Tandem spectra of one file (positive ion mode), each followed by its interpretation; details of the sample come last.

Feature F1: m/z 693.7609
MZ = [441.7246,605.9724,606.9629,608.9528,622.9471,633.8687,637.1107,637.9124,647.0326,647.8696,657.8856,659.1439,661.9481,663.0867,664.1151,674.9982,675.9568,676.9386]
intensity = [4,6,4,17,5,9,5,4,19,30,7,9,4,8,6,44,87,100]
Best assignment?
Likely inorganic or metal-containing ion. (p = 0.65). Observed at 4266 s.

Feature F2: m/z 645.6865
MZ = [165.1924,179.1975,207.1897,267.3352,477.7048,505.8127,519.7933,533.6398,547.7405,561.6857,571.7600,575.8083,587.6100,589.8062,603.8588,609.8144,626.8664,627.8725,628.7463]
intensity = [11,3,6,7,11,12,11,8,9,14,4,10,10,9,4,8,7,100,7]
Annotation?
Likely inorganic or metal-containing ion. (p = 0.65). Observed at 4270 s.

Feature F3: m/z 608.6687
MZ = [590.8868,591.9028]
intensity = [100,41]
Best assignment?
Likely inorganic or metal-containing ion. A better scan would help confirm this. (p = 0.78). Observed at 4271 s.

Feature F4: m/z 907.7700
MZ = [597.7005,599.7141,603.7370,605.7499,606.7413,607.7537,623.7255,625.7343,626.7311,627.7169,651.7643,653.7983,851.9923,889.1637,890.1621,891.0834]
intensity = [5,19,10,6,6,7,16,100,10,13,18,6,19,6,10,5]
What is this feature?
Composition C57H104NaO6+; not identified further. A better scan would help confirm this. Observed at 4299 s.

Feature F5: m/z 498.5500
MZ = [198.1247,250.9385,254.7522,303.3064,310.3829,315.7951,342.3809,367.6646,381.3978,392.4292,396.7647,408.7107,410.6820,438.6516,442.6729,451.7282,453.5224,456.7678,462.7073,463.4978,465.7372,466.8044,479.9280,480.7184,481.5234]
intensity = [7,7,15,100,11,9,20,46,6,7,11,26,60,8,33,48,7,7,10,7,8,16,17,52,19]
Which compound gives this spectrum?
Likely inorganic or metal-containing ion. (p = 0.65). Observed at 4300 s.

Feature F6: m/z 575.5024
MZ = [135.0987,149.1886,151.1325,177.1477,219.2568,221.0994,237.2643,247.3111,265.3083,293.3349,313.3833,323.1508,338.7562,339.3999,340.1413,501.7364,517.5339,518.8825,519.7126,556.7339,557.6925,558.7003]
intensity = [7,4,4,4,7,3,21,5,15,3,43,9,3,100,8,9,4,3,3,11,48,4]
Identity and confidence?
Tentative composition C37H67O4+. Observed at 4317 s.

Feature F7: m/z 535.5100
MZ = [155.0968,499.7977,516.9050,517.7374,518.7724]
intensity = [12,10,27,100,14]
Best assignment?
Likely inorganic or metal-containing ion. (p = 0.65). Observed at 4318 s.

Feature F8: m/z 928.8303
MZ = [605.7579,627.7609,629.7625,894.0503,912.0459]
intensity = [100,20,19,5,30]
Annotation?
Tentative composition C59H110NO6+. Observed at 4322 s.

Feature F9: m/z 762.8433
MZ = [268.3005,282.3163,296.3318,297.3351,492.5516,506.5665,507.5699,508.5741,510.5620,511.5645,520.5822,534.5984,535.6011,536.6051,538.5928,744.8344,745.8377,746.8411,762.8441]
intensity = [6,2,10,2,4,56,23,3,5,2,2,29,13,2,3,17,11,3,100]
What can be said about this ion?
Tentatively hexadecyl-hydroxy-dioctadecylazanium, CCCCCCCCCCCCCCCCCC[N+](O)(CCCCCCCCCCCCCCCC)CCCCCCCCCCCCCCCCCC or a related isomer (C52H108NO, [M]+). (p = 0.67). Observed at 4326 s.
Structure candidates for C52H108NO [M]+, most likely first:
  hexadecyl-hydroxy-dioctadecylazanium, CCCCCCCCCCCCCCCCCC[N+](O)(CCCCCCCCCCCCCCCC)CCCCCCCCCCCCCCCCCC 0.67
  not listed 0.33
Peak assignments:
  762.8441 = C52H108NO+ (precursor)
  744.8344 = C52H106N+ (H2O lost)
  538.5928 = C36H76NO+
  534.5984 = C37H76N+
  520.5822 = C36H74N+
  510.5620 = C34H72NO+
  506.5665 = C35H72N+
  492.5516 = C34H70N+
  296.3318 = C20H42N+
  268.3005 = C18H38N+

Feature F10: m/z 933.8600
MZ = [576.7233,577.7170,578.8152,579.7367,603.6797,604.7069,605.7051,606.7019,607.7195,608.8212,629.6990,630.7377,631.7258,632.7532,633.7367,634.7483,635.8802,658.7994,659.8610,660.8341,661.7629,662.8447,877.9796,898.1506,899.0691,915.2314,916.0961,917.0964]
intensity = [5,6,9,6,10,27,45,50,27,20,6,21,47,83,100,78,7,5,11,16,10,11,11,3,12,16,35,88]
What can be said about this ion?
Tentative composition C58H113N2O6+. A better scan would help confirm this. Observed at 4334 s.

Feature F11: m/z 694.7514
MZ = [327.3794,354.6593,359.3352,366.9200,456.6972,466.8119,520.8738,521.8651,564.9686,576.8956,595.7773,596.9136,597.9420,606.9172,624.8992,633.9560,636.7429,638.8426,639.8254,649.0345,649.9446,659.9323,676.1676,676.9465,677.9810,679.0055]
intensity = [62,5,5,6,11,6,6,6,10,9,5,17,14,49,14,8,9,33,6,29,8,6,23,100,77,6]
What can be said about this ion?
Likely inorganic or metal-containing ion. (p = 0.65). Observed at 4339 s.

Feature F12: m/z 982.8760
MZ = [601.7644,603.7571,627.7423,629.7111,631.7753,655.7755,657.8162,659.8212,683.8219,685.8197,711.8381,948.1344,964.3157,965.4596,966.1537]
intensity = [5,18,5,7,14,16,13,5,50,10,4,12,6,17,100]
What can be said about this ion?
Tentative composition C63H116NO6+. Some main peaks are unassigned, so the spectrum may be mixed. Observed at 4343 s.

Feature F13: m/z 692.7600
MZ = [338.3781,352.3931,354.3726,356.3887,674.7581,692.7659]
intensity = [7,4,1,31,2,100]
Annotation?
Candidate ion formulas, none certain: C47H98NO+ (score 0.19, explains 86%). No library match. Observed at 4344 s.

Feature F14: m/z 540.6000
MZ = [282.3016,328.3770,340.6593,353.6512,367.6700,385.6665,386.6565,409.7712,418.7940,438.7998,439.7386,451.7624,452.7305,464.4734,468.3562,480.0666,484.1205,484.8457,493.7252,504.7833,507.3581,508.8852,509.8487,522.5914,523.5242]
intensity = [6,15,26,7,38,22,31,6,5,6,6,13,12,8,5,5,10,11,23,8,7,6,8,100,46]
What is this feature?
Likely inorganic or metal-containing ion. (p = 0.65). Observed at 4355 s.

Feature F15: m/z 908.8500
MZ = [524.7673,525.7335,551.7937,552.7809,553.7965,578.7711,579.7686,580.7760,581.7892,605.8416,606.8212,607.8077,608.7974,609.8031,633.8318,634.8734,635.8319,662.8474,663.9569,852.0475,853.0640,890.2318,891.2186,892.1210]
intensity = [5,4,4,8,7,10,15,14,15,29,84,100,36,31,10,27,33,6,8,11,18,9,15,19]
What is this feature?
Tentative composition C57H112NO6+. What was isolated is the M+2 isotope of that ion. Observed at 4364 s.

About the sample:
Organism: Homo sapiens
Instrument: LTQ Orbitrap Velos
Sample metadata: treatment: icMERS-CoV infection; time: 12 h; method: lipidomics LC-MS/MS positive mode, HSS T3 column, LTQ Orbitrap Velos; material: primary human airway epithelial cells
Study: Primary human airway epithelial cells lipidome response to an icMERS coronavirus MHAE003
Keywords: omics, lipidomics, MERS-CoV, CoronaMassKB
